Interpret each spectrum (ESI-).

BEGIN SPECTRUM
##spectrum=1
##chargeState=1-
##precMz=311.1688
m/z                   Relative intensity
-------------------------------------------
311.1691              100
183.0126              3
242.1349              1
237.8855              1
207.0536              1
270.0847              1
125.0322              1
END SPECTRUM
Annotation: Tentative formulas, best first: C17H27O3S- (score 0.16, explains 45%).

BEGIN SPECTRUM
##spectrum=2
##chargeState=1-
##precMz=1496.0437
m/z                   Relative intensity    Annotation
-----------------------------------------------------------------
281.2488              100                   C18H33O2-
747.5208              87
255.2332              38                    C16H31O2-
152.9958              6                     C3H6O5P-
END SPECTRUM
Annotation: Ion formula probably C80H153O20P2-.

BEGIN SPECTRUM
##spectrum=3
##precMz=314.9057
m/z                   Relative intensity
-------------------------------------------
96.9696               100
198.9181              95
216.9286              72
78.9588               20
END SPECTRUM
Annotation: Reads as inorganic or metal-containing ion. Confidence 0.80.

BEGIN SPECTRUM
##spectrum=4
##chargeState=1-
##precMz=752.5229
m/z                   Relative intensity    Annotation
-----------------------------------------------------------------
291.2333              100                   C19H31O2-
281.2488              38                    C18H33O2-
305.2471              24
203.0323              7                     C4H12O7P-
253.0867              7                     C16H13O3-
627.2651              7
432.4624              6
91.9034               6
265.1642              6
82.0683               6
END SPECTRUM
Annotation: Ion formula probably C42H75NO8P-. This scan alone may not settle the call. Confidence 0.59.

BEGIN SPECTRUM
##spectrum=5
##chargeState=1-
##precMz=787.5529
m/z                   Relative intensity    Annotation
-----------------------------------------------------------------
281.2490              100                   C18H33O2-
295.2646              98                    C19H35O2-
787.5533              20                    precursor
655.3586              4
END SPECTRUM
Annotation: Ion formula probably C43H80O10P-.

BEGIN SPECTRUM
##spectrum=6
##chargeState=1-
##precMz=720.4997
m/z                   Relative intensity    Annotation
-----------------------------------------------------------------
301.2177              100                   C20H29O2-
257.2278              28                    C19H29-
436.2842              25                    C21H43NO6P-
720.4993              17                    precursor
418.2741              6                     C21H41NO5P-
255.2334              5                     C16H31O2-
END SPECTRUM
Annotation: Tentatively the lipid PE O-36:6 (C41H72NO7P, [M-H]-). Confidence 0.51.

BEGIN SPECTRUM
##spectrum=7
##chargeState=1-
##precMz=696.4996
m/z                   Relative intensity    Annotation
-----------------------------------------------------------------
277.2175              100                   C18H29O2-
305.2481              27                    C20H33O2-
436.2823              11                    C21H43NO6P-
251.2022              10                    C16H27O2-
696.4998              5                     precursor
END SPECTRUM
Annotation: Ion C39H71NO7P-, likely [M-H]- of C39H72NO7P; structure open. Class: Glycerophospholipids. Confidence 0.99.

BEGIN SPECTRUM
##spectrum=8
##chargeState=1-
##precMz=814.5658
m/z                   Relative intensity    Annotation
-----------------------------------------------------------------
291.2329              100                   C19H31O2-
96.9697               68                    H2O4P-
281.2491              61                    C18H33O2-
254.2211              52
282.2525              50
253.2170              39                    C16H29O2-
255.2324              23                    C16H31O2-
307.2650              23                    C20H35O2-
716.5173              21                    C43H73O6P-•
283.2565              20
152.9962              17                    C3H6O5P-
78.9585               14                    O3P-
814.5757              12
596.2989              11
END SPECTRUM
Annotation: Ion formula probably C44H81NO10P-. Confidence 0.56.

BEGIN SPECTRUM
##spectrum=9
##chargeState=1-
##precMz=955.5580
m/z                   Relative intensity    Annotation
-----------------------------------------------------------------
887.5745              100
305.2484              71                    C20H33O2-
283.2639              52                    C18H35O2-
241.0125              40
78.9584               13                    O3P-
796.4696              12
663.4922              11
301.0704              11
775.3659              10
727.8359              10
368.9179              10
126.0673              10
140.8929              10
280.8040              9
END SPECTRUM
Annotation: Ion formula probably C48H85NaO15P-. Class: Glycerophospholipids. Another ion of the same compound would help confirm this. Confidence 0.89.

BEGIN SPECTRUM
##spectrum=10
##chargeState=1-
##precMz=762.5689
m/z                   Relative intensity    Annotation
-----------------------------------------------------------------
253.2176              100                   C16H29O2-
702.5457              21                    C39H77NO7P- (C2H4O2 lost)
466.3291              10                    C23H49NO6P-
253.1925              4
END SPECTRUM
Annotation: Tentatively the lipid PC O-32:1 (C40H80NO7P, [M+HCOO]-). Confidence 0.67.

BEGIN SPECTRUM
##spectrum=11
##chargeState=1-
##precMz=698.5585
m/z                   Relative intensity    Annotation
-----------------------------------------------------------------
200.9553              100
536.5063              89                    C34H66NO3-
89.0241               64                    C3H5O3-
156.0008              45
276.1009              44                    C15H16O5-•
85.0288               42                    C4H5O2-
88.9331               41
258.7269              41
END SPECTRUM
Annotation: Ion formula probably C40H76NO8-. Confidence 0.59.

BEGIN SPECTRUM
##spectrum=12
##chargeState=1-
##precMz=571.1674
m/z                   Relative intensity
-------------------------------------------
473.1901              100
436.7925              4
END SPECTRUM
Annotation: Losses from the precursor: H3PO4 to 473.1901. Tentative formulas, best first: C29H33O8P2- (score 0.12, explains 58%).

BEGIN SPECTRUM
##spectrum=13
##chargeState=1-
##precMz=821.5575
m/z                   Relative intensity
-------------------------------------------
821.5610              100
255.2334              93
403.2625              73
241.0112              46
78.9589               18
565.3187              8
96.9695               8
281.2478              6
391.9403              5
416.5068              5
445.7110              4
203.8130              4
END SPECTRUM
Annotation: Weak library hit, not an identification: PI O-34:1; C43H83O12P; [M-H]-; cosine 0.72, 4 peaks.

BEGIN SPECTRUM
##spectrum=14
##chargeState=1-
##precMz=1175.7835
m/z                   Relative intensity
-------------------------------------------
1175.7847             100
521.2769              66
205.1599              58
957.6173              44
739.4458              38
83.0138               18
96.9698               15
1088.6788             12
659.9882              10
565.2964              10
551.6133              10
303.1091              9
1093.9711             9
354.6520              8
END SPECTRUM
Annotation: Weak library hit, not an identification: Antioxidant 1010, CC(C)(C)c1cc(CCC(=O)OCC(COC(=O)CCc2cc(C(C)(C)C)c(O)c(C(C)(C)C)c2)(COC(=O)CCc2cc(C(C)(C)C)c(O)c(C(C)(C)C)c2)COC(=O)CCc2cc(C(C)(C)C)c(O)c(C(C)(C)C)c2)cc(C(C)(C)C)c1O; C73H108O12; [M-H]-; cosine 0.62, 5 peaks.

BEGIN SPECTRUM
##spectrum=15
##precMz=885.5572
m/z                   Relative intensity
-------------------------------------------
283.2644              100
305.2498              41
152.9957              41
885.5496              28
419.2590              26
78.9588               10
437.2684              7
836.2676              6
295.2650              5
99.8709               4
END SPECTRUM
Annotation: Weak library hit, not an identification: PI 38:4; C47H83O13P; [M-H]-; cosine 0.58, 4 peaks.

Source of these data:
Organism or sample type: Homo sapiens
MS platform: Thermo Q Exactive Orbitrap
Preparation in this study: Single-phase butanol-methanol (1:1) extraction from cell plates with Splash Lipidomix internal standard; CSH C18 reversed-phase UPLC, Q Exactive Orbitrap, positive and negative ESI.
Extract: butanol-methanol (1:1)
Method: negative polarity, reversed-phase C18
Material: LNCaP AI cells
Strain: LNCaP AI
This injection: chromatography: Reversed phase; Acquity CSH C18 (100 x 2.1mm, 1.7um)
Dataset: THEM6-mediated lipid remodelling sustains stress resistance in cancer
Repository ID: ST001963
